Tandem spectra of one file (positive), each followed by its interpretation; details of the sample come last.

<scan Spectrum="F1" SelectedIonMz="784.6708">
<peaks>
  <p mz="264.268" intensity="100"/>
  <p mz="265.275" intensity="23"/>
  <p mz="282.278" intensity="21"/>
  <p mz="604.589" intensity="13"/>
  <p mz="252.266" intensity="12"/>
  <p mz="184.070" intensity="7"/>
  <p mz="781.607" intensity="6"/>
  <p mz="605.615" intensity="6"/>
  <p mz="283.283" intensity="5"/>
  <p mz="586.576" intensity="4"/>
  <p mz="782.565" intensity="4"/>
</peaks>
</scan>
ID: No confident formula. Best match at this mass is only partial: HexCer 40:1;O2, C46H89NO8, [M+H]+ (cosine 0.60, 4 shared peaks). tR 10.2 min.

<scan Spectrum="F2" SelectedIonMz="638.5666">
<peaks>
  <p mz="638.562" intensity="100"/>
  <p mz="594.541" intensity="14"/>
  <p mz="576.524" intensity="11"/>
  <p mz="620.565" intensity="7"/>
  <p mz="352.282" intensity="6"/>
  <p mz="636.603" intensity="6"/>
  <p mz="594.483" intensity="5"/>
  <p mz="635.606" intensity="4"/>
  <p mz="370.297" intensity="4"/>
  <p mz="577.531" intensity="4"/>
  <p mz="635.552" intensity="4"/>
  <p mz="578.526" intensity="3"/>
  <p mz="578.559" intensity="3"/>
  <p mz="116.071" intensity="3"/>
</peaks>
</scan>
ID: By mass alone: 116.071 C5H10NO2+. No confident formula. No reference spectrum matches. tR 10.6 min.

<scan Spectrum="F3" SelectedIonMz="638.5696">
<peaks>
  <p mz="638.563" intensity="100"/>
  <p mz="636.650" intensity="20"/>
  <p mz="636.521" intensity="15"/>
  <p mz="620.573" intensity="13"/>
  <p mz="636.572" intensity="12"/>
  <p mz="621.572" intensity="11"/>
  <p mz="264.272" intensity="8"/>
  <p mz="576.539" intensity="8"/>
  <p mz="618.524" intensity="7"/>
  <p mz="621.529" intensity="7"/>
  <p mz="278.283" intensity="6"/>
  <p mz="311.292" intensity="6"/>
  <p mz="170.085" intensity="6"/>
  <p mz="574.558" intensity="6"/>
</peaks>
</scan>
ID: Mass differences fit CH2O2 + H2O to 574.558. No confident formula. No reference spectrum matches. tR 9.9 min.

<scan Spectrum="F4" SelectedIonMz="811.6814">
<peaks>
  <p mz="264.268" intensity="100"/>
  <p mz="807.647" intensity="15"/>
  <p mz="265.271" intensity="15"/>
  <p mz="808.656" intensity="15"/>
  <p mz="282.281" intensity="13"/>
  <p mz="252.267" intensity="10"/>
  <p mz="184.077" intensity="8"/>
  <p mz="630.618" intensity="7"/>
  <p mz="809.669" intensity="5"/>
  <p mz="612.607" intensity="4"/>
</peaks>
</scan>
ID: Tentatively the lipid HexCer 42:2;O2 (C48H91NO8, [M+H]+). What was isolated is the M+1 isotope of that ion. Estimated probability 0.66. tR 10.2 min.

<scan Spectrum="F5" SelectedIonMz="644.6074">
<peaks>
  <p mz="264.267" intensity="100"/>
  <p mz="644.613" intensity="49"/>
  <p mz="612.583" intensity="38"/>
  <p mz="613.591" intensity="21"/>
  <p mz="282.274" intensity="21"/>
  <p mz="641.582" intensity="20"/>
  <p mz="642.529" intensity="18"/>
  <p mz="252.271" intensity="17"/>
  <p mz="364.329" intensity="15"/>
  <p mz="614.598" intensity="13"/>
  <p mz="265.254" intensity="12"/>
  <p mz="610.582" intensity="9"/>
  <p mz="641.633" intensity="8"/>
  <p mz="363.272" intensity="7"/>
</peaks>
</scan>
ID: Mass differences fit CH2O to 614.598, CH4O to 612.583. Ranked ion formulas (unconfirmed): C41H78N3O2+ (68% of fragment height). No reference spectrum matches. tR 10.1 min.

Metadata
Source given for the study: animalia
Instrument: maXis
Preparation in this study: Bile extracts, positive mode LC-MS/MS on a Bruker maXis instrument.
Method: positive mode LC-MS/MS, maXis
Material: bile
Project: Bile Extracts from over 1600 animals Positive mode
